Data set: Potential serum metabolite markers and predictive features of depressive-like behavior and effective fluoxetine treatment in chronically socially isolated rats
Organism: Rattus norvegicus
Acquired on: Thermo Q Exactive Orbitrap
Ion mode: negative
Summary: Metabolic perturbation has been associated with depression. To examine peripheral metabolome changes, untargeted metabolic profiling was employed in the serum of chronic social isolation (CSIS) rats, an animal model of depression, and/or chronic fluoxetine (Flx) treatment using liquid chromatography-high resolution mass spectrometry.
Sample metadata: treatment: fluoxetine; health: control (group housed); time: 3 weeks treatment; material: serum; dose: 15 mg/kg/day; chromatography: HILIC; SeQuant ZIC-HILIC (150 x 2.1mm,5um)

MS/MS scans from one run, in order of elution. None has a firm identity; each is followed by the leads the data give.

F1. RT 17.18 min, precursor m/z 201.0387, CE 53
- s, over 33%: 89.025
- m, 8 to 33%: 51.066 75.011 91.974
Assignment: Tentative composition C7H6N4NaO2-. Another ion of the same compound would help confirm this. (p = 0.85)

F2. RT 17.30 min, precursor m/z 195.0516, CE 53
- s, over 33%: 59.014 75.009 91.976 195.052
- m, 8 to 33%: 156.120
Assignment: Tentative composition C7H7N4O3-. This scan alone may not settle the call. (p = 0.90).
Peak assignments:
  59.014: C2H3O2-
  75.009: C2H3O3-
  195.052: C7H7N4O3- (precursor)

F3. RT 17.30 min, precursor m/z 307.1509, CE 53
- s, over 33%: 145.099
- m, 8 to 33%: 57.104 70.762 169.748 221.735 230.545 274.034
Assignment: Tentative composition C12H23N2O7-. This scan alone may not settle the call. Much of the strong signal is not assigned to this ion.

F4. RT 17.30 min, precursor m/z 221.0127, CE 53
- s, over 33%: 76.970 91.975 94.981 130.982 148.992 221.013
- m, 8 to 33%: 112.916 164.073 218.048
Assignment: Reads as inorganic or metal-containing ion. (p = 0.80)

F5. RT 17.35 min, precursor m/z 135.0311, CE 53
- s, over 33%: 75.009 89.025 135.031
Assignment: Tentative composition C5H3N4O-. This scan alone may not settle the call.

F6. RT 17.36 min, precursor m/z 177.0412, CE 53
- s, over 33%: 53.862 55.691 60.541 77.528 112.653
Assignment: Tentative composition C7H5N4O2-. Another ion of the same compound would help confirm this. Much of the strong signal is not assigned to this ion.

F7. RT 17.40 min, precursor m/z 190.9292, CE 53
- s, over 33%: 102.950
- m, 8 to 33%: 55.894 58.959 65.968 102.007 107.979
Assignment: Reads as inorganic or metal-containing ion. (p = 0.65)

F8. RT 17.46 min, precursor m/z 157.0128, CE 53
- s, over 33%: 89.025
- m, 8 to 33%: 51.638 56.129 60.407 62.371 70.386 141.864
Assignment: Tentative composition C5H2N4NaO-. Another ion of the same compound would help confirm this. Much of the strong signal is not assigned to this ion.

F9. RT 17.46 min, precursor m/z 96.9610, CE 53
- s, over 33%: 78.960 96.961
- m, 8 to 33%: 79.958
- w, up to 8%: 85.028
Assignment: Reads as inorganic or metal-containing ion. This scan alone may not settle the call. (p = 0.78)

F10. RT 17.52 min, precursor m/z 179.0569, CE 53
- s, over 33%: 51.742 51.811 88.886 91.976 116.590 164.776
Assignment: Tentative composition C7H7N4O2-. This scan alone may not settle the call. Much of the strong signal is not assigned to this ion.

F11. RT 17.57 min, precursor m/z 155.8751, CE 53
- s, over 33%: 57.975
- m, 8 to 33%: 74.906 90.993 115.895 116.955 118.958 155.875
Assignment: Reads as inorganic or metal-containing ion. (p = 0.65)

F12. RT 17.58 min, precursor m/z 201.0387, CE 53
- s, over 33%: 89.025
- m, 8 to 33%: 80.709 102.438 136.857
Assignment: Tentative composition C7H6N4NaO2-. Another ion of the same compound would help confirm this. (p = 0.75)

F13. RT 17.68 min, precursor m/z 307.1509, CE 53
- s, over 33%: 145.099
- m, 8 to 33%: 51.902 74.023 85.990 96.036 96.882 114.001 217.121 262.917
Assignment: Tentatively fructosyl-lysine, NC(CCCCNCC(=O)C(O)C(O)C(O)CO)C(=O)O (C12H24N2O7, [M-H]-). (p = 0.56).
Structure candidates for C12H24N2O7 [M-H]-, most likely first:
  0.56 fructosyl-lysine, NC(CCCCNCC(=O)C(O)C(O)C(O)CO)C(=O)O
  0.09 NCCCCC(NC1OC(CO)C(O)C(O)C1O)C(=O)O
  0.04 e-Fructoselysine, NC(CCCCNCC1(O)OC(CO)C(O)C1O)C(=O)O
  0.31 none of these
Peak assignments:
  145.099: C6H13N2O2-
  217.121: C9H17N2O4-

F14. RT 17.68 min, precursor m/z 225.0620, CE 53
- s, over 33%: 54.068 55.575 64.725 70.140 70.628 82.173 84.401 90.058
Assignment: Tentative composition C8H9N4O4-. Another ion of the same compound would help confirm this. Much of the strong signal is not assigned to this ion.

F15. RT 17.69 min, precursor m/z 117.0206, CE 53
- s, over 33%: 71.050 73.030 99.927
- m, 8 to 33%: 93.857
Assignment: Tentative composition C5HN4-. Another ion of the same compound would help confirm this. Much of the strong signal is not assigned to this ion. The spectrum may be mixed.

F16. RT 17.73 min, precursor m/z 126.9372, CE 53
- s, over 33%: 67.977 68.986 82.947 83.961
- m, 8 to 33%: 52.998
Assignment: Reads as inorganic or metal-containing ion. (p = 0.65)

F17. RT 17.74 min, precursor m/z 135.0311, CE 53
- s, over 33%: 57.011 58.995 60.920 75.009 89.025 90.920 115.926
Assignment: Tentative composition C5H3N4O-. The spectrum may be mixed.

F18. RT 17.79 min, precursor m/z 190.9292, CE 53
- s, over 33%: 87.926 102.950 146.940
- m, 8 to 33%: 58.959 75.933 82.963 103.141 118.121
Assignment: Reads as inorganic or metal-containing ion. (p = 0.80)

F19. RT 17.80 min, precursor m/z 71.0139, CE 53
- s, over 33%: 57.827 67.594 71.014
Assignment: Tentative composition C3H3O2-. Another ion of the same compound would help confirm this. Much of the strong signal is not assigned to this ion.
